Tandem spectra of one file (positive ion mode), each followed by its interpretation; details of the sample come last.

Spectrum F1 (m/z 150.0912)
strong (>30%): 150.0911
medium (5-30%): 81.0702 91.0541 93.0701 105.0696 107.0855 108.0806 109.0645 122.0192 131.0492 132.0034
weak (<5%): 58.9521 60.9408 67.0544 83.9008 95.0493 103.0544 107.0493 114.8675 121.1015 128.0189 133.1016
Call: Likely formula C9H11NO ([M+H]+, ion C9H12NO+). (p = 0.73). It comes off at 219 s.
Ranked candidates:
  13% 1-[4-[(E)-hydroxyiminomethyl]cyclohex-3-en-1-yl]ethanone, CC(=O)C1CC=C(C=NO)CC1 as [M+H-H2O]+
  9% 4-methyl-1,3,3a,7a-tetrahydroindol-2-one, CC1=CC=CC2NC(=O)CC12 as [M+H]+
  8% 6-methyl-1,3,3a,7a-tetrahydroindol-2-one, CC1=CC2NC(=O)CC2C=C1 as [M+H]+
  7% 5-methyl-1,3,3a,7a-tetrahydroindol-2-one, CC1=CC2CC(=O)NC2C=C1 as [M+H]+
  63% none of these
Peaks:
  m/z 150.0911 precursor
  m/z 109.0645 C7H9O+ (C2H3N lost)
  m/z 108.0806 C7H10N+ (C2H2O lost)
  m/z 107.0855 C8H11+ (HNCO lost)
  m/z 107.0493 C7H7O+ (C2H5N lost)
  m/z 105.0696 C8H9+ (CH3NO lost)
  m/z 103.0544 C8H7+ (CH5NO lost)
  m/z 95.0493 C6H7O+ (C3H5N lost)
  m/z 93.0701 C7H9+ (C2H3NO lost)
  m/z 91.0541 C7H7+ (C2H5NO lost)
  m/z 81.0702 C6H9+ (C3H3NO lost)
  m/z 67.0544 C5H7+ (C4H5NO lost)

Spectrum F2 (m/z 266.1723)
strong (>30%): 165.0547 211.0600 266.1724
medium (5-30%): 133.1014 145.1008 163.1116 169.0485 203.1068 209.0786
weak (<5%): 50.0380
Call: No annotation. It comes off at 259 s.

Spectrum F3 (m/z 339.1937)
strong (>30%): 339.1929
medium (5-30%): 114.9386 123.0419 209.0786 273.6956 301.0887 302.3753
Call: Ion formula probably C20H28NaO3+. Another ion of the same compound would help confirm this. It comes off at 324 s.

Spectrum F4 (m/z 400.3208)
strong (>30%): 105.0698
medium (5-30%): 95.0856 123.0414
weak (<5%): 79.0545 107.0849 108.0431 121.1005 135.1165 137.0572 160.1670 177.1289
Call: Ion formula probably C26H42NO2+. (p = 0.90). It comes off at 430 s.
Peaks:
  m/z 135.1165 C10H15+
  m/z 121.1005 C9H13+
  m/z 105.0698 C8H9+
  m/z 95.0856 C7H11+

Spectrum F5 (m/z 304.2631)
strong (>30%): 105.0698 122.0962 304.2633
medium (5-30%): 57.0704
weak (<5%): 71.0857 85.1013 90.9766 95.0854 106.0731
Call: [M+H]+ of C20H33NO; probably Phenylethylamide 303.3, CCCCCCCCCCCC(=O)NCCc1ccccc1 or a near isomer. Class: Fatty Acyls. (p = 0.78). It comes off at 442 s.
Ranked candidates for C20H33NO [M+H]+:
  78% Phenylethylamide 303.3, CCCCCCCCCCCC(=O)NCCc1ccccc1
  22% none of these
Peaks:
  m/z 304.2633 precursor
  m/z 122.0962 C8H12N+ (C12H22O lost)
  m/z 105.0698 C8H9+ (C12H25NO lost)
  m/z 95.0854 C7H11+
  m/z 71.0857 C5H11+
  m/z 57.0704 C4H9+

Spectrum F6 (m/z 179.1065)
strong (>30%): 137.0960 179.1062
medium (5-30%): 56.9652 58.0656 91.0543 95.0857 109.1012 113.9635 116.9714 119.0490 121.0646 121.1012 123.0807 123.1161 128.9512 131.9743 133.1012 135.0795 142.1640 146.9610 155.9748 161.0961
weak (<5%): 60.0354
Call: Likely formula C11H14O2 ([M+H]+, ion C11H15O2+). (p = 0.85). It comes off at 489 s.
Peaks:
  m/z 179.1062 precursor
  m/z 161.0961 C11H13O+ (H2O lost)
  m/z 137.0960 C9H13O+ (C2H2O lost)
  m/z 135.0795 C9H11O+ (C2H4O lost)
  m/z 133.1012 C10H13+ (CH2O2 lost)
  m/z 123.1161 C9H15+ (C2O2 lost)
  m/z 123.0807 C8H11O+ (C3H4O lost)
  m/z 121.1012 C9H13+ (C2H2O2 lost)
  m/z 121.0646 C8H9O+ (C3H6O lost)
  m/z 119.0490 C8H7O+ (C3H8O lost)
  m/z 109.1012 C8H13+ (C3H2O2 lost)
  m/z 95.0857 C7H11+ (C4H4O2 lost)
  m/z 91.0543 C7H7+ (C4H8O2 lost)

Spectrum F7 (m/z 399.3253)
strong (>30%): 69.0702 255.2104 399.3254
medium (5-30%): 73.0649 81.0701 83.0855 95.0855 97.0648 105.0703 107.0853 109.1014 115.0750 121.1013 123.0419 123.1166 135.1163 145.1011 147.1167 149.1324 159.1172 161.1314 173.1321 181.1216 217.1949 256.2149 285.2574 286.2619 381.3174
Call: Likely formula C27H42O2 ([M+H]+, ion C27H43O2+). Class: Prenol lipids. (p = 0.81). It comes off at 499 s.
Ranked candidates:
  30% CC1CCC2(OC1)OC1C=C3C4CCC5CCCCC5(C)C4CCC3(C)C1C2C as [M+H]+
  20% Tigogenin, CC1CCC2(OC1)OC1CC3C4CCC5CC(O)CCC5(C)C4CCC3(C)C1C2C as [M+H-H2O]+
  3% CC1C2C(CC3C4CC=C5CCCCC5(C)C4CCC32C)OC12CCC(C)(C)O2 as [M+H]+
  47% none of these
Peaks:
  m/z 399.3254 precursor
  m/z 285.2574 C21H33+ (C6H10O2 lost)
  m/z 255.2104 C19H27+ (C8H16O2 lost)
  m/z 217.1949 C16H25+ (C11H18O2 lost)
  m/z 181.1216 C11H17O2+
  m/z 173.1321 C13H17+
  m/z 161.1314 C12H17+
  m/z 159.1172 C12H15+
  m/z 149.1324 C11H17+
  m/z 147.1167 C11H15+
  m/z 145.1011 C11H13+
  m/z 135.1163 C10H15+
  m/z 123.1166 C9H15+
  m/z 121.1013 C9H13+
  m/z 115.0750 C6H11O2+
  m/z 109.1014 C8H13+
  m/z 107.0853 C8H11+
  m/z 105.0703 C8H9+
  m/z 97.0648 C6H9O+
  m/z 95.0855 C7H11+
  m/z 83.0855 C6H11+
  m/z 81.0701 C6H9+
  m/z 73.0649 C4H9O+
  m/z 69.0702 C5H9+

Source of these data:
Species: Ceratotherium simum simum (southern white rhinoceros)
Instrument: Q Exactive
Method: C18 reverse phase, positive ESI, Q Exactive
Extract: methanol-water (1:1)
Material: feces
Sex: male
Health: healthy
Data set: SD Zoo - Rhino fecal samples 2019
Accession: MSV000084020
